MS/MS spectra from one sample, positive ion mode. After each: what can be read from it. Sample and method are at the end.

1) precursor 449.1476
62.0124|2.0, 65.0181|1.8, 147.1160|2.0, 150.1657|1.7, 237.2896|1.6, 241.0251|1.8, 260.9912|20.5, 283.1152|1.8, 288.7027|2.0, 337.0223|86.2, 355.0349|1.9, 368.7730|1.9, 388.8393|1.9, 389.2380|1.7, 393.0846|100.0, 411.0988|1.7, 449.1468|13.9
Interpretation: Likely formula C19H30O8P2 ([M+H]+, ion C19H31O8P2+). (p = 0.71). tR 467 s.
Peak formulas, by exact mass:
- 260.9912: C5H11O8P2+ (loss of C14H20)
- 337.0223: C11H15O8P2+ (loss of C8H16)
- 393.0846: C15H23O8P2+ (loss of C4H8)
- 449.1468: C19H31O8P2+ precursor
Candidates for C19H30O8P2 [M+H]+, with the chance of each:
- CC(C)(C)c1ccc(OP2(=O)OCC3(COP(=O)(O)OC3)CO2)c(C(C)(C)C)c1: 0.51
- other: 0.49

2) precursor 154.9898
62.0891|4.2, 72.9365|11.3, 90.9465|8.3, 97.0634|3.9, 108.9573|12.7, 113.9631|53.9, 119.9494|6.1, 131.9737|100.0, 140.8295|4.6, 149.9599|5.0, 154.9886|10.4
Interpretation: Likely inorganic or metal-containing ion. (p = 0.80). tR 373 s.

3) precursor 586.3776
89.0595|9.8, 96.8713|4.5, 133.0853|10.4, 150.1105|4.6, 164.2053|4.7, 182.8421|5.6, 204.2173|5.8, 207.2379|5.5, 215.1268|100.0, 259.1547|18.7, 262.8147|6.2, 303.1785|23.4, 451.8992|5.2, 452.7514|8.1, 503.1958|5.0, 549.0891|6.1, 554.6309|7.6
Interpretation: Small ions: 133.0853 C6H13O3+, 89.0595 C4H9O2+. Ranked ion formulas (unconfirmed): C27H56NO12+, score 0.17. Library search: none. tR 356 s.

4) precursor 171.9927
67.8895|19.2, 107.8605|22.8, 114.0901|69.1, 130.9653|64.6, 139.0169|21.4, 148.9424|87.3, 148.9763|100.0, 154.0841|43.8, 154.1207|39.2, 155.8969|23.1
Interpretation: Likely inorganic or metal-containing ion. (p = 0.65). tR 37 s.

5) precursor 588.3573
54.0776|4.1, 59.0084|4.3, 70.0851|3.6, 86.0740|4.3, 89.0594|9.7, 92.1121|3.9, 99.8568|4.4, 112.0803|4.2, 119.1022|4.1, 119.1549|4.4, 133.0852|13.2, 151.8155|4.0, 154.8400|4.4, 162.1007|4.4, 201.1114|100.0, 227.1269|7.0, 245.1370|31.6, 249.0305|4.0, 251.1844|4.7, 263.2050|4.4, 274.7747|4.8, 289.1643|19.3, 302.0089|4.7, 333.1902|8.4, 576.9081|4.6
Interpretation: Likely formula C26H50O13 ([M+NH4]+, ion C26H54NO13+). (p = 0.89). tR 328 s.
Peak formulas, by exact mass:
- 89.0594: C4H9O2+
- 133.0852: C6H13O3+
- 201.1114: C10H17O4+
- 227.1269: C12H19O4+
- 245.1370: C12H21O5+
- 251.1844: C12H27O5+
Candidates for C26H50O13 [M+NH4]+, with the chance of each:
- O=C(O)CCCCCCC(=O)OCCOCCOCCOCCOCCOCCOCCOCCOCCO (in silico): 0.17
- CC(=CCCOCCOCCOCCOCCOCCOCCOCCOCCOCCOCCO)C(=O)O: 0.04
- other: 0.79

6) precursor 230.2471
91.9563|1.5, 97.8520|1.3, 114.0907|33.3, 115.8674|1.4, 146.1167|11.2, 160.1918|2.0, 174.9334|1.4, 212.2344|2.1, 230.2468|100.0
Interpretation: Formula: undetermined. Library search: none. tR 448 s.

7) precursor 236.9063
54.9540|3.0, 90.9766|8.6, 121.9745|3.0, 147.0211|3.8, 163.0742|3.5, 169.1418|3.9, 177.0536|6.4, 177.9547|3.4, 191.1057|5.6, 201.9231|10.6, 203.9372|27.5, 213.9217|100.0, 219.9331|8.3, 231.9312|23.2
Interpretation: Likely inorganic or metal-containing ion. (p = 0.65). tR 35 s.

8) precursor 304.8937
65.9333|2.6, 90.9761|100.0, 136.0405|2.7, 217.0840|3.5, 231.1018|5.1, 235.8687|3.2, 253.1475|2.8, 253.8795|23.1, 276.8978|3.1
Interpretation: Likely inorganic or metal-containing ion. (p = 0.80). tR 34 s.

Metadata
Instrument: Q Exactive
Run type: blank
Data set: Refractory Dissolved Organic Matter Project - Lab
